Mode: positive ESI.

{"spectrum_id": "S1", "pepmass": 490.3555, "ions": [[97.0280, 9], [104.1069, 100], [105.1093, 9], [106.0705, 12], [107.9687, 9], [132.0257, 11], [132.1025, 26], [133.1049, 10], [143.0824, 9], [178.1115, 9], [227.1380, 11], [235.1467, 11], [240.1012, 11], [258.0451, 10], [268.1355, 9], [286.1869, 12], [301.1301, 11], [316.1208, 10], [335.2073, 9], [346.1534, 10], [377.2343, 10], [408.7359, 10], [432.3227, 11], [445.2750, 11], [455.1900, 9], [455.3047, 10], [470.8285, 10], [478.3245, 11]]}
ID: Best ion formula, uncertain: C29H48NO5+. This scan alone may not settle the call. Estimated probability 0.80. Observed at 6.3 min.
Annotated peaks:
  97.0280 C5H5O2+
  104.1069 C5H14NO+
  132.1025 C6H14NO2+
  235.1467 C18H19+
  240.1012 C15H14NO2+
  268.1355 C17H18NO2+
  377.2343 C22H33O5+

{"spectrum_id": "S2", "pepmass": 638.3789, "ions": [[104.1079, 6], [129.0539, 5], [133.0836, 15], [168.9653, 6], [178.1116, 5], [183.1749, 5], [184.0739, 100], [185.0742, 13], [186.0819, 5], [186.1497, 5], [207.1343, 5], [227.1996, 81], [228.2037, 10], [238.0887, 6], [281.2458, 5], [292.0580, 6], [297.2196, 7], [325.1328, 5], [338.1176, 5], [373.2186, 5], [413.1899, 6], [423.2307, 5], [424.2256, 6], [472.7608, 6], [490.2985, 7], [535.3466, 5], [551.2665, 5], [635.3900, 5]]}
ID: Tentatively the lipid PC 26:6 (C34H56NO8P, [M+H]+). This scan alone may not settle the call. Estimated probability 0.69. Observed at 6.6 min.
Annotated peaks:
  104.1079 C5H14NO+
  129.0539 C6H9O3+
  183.1749 C12H23O+
  186.1497 C10H20NO2+
  227.1996 C14H27O2+
  238.0887 C15H12NO2+
  281.2458 C18H33O2+
  423.2307 C23H36O5P+
  424.2256 C22H35NO5P+
  535.3466 C34H47O5+

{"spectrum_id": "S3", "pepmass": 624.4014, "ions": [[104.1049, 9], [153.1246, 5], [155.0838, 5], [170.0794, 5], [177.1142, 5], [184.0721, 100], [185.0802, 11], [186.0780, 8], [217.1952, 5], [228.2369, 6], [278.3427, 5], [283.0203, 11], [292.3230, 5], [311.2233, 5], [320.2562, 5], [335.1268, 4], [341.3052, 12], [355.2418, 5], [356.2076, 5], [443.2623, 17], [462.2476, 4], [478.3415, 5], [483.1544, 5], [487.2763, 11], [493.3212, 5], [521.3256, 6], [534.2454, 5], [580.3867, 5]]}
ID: Tentatively the lipid LPC 26:6 (C34H58NO7P, [M+H]+). Estimated probability 0.58. Observed at 6.8 min.
Annotated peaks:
  170.0794 C8H12NO3+
  184.0721 C5H15NO4P+
  185.0802 C9H13O4+
  217.1952 C16H25+
  311.2233 C18H31O4+
  320.2562 C20H34NO2+
  341.3052 C21H41O3+
  355.2418 C20H36O3P+
  478.3415 C28H49NO3P+
  487.2763 C25H44O7P+

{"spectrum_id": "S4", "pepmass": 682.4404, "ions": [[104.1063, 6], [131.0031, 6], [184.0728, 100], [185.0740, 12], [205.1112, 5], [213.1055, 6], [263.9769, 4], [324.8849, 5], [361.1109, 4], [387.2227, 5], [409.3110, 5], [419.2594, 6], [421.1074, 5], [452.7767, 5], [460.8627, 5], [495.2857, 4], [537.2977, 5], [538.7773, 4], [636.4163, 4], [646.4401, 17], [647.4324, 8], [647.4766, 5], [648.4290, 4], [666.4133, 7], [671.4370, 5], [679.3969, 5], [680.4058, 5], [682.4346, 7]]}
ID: Best ion formula, uncertain: C37H65NO8P+. This scan alone may not settle the call. Estimated probability 0.70. Observed at 6.9 min.
Annotated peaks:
  104.1063 C5H14NO+
  184.0728 C5H15NO4P+
  495.2857 C27H44O6P+
  537.2977 C29H46O7P+
  666.4133 C36H61NO8P+

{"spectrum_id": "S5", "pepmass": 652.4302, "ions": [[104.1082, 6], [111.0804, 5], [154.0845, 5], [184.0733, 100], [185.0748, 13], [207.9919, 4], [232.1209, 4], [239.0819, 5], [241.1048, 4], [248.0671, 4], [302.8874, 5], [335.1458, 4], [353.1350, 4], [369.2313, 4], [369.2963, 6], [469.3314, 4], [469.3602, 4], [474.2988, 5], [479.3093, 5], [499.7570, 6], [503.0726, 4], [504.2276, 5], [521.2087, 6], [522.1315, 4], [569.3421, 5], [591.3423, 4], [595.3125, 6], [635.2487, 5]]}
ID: Tentatively the lipid LPC 28:6 (C36H62NO7P, [M+H]+). Estimated probability 0.58. Observed at 7.0 min.
Annotated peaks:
  104.1082 C5H14NO+
  111.0804 C7H11O+
  154.0845 C8H12NO2+
  184.0733 C5H15NO4P+
  239.0819 C12H16O3P+
  248.0671 C9H15NO5P+
  369.2963 C22H41O4+
  474.2988 C24H45NO6P+
  479.3093 C24H48O7P+

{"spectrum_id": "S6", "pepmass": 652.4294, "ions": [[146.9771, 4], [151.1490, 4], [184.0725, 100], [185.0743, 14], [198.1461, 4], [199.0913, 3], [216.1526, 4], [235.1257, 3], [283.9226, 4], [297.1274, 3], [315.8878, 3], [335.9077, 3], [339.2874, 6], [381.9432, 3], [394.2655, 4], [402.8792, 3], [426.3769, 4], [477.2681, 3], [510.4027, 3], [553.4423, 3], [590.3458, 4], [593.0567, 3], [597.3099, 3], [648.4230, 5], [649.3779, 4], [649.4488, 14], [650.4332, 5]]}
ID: Tentatively the lipid LPC 28:6 (C36H62NO7P, [M+H]+). Estimated probability 0.58. Observed at 7.4 min.
Annotated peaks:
  184.0725 C5H15NO4P+
  339.2874 C21H39O3+

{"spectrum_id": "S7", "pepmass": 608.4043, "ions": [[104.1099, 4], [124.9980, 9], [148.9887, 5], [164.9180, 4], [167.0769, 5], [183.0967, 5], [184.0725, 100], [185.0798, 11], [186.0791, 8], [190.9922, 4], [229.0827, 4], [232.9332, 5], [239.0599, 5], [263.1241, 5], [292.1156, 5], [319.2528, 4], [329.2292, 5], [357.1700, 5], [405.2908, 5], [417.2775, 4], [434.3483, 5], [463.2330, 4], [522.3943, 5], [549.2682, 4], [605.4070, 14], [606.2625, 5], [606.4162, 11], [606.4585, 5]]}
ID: Tentatively the lipid LPC 26:5 (C34H60NO7P, [M+H-H2O]+). This scan alone may not settle the call. Estimated probability 0.65. Observed at 7.4 min.
Annotated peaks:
  124.9980 C2H6O4P+
  184.0725 C5H15NO4P+
  417.2775 C22H42O5P+

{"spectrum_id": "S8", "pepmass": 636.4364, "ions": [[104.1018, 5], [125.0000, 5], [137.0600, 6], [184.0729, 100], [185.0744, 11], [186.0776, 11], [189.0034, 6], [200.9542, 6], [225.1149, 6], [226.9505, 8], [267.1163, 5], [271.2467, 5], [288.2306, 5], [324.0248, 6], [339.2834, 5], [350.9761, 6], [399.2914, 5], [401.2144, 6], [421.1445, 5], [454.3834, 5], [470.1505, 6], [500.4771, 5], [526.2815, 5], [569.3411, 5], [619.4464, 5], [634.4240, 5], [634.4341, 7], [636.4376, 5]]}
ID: Best ion formula, uncertain: C36H63NO6P+. Estimated probability 0.58. Observed at 7.5 min.
Annotated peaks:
  125.0000 C2H6O4P+
  137.0600 C8H9O2+
  184.0729 C5H15NO4P+
  288.2306 C19H30NO+
  500.4771 C34H62NO+
  636.4376 C36H63NO6P+ (precursor)

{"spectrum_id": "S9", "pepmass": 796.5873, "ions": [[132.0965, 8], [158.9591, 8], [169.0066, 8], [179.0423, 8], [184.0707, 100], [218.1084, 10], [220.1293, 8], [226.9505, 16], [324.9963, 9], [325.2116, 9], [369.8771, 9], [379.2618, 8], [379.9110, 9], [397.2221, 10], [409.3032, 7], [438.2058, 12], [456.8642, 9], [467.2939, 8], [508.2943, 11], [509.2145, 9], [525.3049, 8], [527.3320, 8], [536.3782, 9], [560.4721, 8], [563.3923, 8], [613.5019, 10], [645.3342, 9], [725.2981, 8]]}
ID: Best ion formula, uncertain: C45H83NO8P+. Observed at 7.9 min.

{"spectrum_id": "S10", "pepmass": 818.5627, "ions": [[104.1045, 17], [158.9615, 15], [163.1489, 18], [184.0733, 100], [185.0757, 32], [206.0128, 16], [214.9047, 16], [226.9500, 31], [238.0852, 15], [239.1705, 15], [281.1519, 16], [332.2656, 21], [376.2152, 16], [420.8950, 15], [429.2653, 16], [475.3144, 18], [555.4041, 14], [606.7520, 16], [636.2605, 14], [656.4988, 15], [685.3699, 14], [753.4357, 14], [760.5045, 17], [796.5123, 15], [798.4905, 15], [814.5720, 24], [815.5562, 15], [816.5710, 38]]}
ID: Best ion formula, uncertain: C45H82NNaO8P+. Another ion of the same compound would help confirm this. Observed at 8.1 min.

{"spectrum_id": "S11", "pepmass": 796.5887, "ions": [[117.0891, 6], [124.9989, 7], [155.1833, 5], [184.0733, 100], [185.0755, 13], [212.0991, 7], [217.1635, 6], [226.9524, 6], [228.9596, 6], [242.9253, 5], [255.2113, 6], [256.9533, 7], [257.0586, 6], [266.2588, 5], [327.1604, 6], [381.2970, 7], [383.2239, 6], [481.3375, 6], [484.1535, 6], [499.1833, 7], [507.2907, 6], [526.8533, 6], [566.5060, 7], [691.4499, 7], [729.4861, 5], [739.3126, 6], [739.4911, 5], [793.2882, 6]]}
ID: Best ion formula, uncertain: C45H83NO8P+. Observed at 8.6 min.
Annotated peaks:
  117.0891 C6H13O2+
  124.9989 C2H6O4P+
  184.0733 C5H15NO4P+
  255.2113 C19H27+
  381.2970 C23H41O4+
  383.2239 C24H31O4+

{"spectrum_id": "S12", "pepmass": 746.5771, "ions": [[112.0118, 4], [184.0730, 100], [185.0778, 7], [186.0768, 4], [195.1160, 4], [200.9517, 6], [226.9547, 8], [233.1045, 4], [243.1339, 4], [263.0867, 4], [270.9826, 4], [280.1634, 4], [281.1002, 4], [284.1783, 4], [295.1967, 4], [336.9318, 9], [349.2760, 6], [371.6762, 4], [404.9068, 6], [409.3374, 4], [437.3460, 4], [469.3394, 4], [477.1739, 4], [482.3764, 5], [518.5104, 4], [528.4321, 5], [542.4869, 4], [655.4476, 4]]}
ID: Best ion formula, uncertain: C41H81NO8P+. This scan alone may not settle the call. Estimated probability 0.65. Observed at 9.0 min.
Annotated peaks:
  184.0730 C5H15NO4P+
  482.3764 C28H53NO3P+

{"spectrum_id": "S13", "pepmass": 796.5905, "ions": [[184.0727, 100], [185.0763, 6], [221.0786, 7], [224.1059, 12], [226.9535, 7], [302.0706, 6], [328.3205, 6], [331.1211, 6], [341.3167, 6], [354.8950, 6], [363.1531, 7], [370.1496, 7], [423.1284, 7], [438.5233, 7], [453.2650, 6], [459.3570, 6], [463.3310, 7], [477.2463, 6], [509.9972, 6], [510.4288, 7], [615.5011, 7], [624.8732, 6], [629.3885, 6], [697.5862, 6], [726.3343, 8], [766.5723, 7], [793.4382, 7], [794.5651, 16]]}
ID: Best ion formula, uncertain: C45H83NO8P+. Observed at 9.1 min.
Annotated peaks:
  184.0727 C5H15NO4P+
  221.0786 C12H13O4+
  328.3205 C20H42NO2+
  341.3167 C25H41+
  453.2650 C21H42O8P+
  459.3570 C26H52O4P+
  697.5862 C42H82O5P+
  766.5723 C44H81NO7P+

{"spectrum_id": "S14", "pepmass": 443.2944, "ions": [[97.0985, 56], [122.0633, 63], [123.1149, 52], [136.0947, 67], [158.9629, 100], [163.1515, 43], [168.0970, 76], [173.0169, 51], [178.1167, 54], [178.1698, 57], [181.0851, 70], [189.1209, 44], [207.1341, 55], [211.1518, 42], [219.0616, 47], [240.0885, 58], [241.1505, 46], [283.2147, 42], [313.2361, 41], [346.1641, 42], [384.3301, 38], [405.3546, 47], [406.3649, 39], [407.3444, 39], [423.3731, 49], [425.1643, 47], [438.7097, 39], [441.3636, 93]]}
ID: Best ion formula, uncertain: C26H39N2O4+. This scan alone may not settle the call. Observed at 9.4 min.

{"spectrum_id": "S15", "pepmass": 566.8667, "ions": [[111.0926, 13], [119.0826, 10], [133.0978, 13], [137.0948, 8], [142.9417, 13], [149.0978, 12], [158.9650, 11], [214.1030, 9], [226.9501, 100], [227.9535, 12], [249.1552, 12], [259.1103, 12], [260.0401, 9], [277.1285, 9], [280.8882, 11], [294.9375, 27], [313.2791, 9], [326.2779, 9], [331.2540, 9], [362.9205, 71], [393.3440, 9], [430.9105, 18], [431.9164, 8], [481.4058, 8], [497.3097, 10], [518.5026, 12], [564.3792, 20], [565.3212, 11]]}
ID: Likely inorganic or metal-containing ion. This scan alone may not settle the call. Estimated probability 0.66. Observed at 9.5 min.

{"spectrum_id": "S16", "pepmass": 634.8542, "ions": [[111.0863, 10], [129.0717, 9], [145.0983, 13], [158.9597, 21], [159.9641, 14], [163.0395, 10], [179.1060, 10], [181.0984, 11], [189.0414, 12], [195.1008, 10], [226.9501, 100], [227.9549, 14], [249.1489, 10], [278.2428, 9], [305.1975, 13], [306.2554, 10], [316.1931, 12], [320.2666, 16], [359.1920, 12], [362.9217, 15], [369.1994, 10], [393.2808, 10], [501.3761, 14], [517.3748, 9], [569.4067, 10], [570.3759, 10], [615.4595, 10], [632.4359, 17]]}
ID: Likely inorganic or metal-containing ion. This scan alone may not settle the call. Estimated probability 0.75. Observed at 9.5 min.

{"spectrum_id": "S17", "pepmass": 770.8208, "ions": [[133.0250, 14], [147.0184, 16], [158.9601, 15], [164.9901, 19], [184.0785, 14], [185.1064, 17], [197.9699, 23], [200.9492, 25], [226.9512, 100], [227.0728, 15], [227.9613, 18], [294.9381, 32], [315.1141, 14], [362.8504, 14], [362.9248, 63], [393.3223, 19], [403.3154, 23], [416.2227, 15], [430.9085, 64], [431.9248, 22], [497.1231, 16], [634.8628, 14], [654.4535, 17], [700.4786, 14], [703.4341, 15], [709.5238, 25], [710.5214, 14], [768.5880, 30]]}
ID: Probably not a sample metabolite as such: salt cluster ion, C8H13O23S2Na10+. This scan alone may not settle the call. Estimated probability 0.67. Observed at 9.7 min.

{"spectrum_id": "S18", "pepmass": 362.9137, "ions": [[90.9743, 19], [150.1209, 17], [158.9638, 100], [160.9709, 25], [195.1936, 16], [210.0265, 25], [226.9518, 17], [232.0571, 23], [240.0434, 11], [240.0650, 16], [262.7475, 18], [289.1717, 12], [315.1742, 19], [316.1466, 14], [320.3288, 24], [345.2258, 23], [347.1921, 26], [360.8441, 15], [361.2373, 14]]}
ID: Likely inorganic or metal-containing ion. This scan alone may not settle the call. Estimated probability 0.61. Observed at 9.8 min.

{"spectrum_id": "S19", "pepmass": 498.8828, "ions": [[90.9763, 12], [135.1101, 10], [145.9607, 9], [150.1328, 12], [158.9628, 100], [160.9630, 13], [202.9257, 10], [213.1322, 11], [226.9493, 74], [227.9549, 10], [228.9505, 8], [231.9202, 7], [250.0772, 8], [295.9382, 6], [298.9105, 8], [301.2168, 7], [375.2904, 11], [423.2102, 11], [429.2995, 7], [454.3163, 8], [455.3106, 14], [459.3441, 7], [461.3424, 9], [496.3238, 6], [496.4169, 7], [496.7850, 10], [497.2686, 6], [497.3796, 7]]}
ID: Likely inorganic or metal-containing ion. This scan alone may not settle the call. Estimated probability 0.70. Observed at 9.9 min.

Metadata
Source: Acropora yongei
MS platform: maXis
Study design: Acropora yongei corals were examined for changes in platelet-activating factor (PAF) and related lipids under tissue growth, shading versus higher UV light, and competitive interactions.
Material: coral tissue extract
Method: C18 UPLC, positive ESI, maXis Q-TOF
Extract: 70% methanol
Study: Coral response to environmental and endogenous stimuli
